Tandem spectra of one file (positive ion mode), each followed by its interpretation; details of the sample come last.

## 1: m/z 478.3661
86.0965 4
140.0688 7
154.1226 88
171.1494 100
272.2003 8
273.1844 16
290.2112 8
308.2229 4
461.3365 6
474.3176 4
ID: Ion C27H48N3O4+, likely [M+H]+ of C27H47N3O4; structure open. Confidence 0.74. Observed at 533 s.
Annotated peaks: 86.0965: C5H12N+ | 154.1226: C9H16NO+ | 171.1494: C9H19N2O+ | 272.2003: C18H26NO+ | 273.1844: C18H25O2+ | 290.2112: C18H28NO2+ | 308.2229: C18H30NO3+ | 461.3365: C27H45N2O4+ (loss of NH3)

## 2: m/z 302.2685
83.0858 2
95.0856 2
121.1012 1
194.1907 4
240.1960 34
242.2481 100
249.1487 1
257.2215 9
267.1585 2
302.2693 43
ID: Tentative composition C17H36NO3+. Confidence 0.80. Observed at 532 s.
Annotated peaks: 240.1960: C14H26NO2+ (loss of C3H10O) | 242.2481: C15H32NO+ (loss of C2H4O2) | 302.2693: C17H36NO3+ (precursor)

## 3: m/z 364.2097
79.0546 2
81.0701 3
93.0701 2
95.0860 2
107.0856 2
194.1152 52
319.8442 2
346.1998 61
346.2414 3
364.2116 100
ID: Tentative composition C18H31NNaO5+. Confidence 0.74. Observed at 533 s.
Annotated peaks: 81.0701: C6H9+ | 95.0860: C7H11+ | 194.1152: C9H17NNaO2+ | 346.1998: C18H29NNaO4+ (loss of H2O) | 364.2116: C18H31NNaO5+ (precursor)
